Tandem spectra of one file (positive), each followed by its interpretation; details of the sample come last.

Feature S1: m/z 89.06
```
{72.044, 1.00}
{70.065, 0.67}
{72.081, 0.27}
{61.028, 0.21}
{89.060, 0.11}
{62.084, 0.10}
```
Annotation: Low-mass fragments fit 61.028 C2H5O2+. RT 9.1 min.

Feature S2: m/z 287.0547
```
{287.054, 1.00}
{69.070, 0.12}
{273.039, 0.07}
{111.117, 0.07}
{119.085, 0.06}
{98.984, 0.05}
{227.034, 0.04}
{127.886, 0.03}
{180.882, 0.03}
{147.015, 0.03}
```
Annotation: Low-mass fragments fit 119.085 C9H11+, 69.070 C5H9+. RT 9.2 min.

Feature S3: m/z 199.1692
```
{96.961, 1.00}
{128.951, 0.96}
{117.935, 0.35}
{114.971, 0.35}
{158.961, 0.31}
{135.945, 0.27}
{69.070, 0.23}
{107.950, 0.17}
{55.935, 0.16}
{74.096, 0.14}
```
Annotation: Low-mass fragments fit 69.070 C5H9+. RT 9.2 min.

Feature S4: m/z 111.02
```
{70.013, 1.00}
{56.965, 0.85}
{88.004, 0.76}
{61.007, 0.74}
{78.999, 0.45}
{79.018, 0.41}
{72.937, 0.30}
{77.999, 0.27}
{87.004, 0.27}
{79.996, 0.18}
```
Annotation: No confident match or formula. RT 9.1 min.

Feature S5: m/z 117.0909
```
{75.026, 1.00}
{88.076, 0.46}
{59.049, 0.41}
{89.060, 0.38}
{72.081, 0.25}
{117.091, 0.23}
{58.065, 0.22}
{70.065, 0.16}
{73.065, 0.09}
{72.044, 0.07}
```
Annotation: Low-mass fragments fit 89.060 C4H9O2+, 88.076 C4H10NO+, 72.081 C4H10N+, 72.044 C3H6NO+, 70.065 C4H8N+, 59.049 C3H7O+, 58.065 C3H8N+. RT 9.2 min.

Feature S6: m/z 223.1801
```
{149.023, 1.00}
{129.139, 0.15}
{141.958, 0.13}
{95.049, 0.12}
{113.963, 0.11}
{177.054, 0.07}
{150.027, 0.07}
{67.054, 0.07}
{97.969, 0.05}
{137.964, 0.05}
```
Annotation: Low-mass fragments fit 129.139 C7H17N2+, 67.054 C5H7+. RT 9.2 min.

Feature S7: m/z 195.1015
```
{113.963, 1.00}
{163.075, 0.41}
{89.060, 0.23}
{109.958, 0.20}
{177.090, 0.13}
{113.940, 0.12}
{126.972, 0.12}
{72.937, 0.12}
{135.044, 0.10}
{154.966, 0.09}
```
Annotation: Low-mass fragments fit 89.060 C4H9O2+. RT 9.2 min.

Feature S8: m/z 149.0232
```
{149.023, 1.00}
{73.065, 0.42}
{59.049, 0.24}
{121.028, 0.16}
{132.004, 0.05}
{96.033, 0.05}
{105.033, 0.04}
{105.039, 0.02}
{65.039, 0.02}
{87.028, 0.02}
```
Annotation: Unassigned. RT 9.2 min.

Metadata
The study covers: Bacteria, Fungi
Acquired on: Q Exactive Plus
Preparation in this study: Wood shavings (20 mg) extracted in 50/50 methanol/water overnight; swabs extracted in ethanol; dried and reconstituted in 5% acetonitrile/water with 0.1% formic acid; reverse phase LC-MS/MS on Q Exactive Plus.
Extract: ethanol swab extract
Material: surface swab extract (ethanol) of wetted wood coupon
Method: reverse phase LC-MS/MS, Q Exactive Plus
Project: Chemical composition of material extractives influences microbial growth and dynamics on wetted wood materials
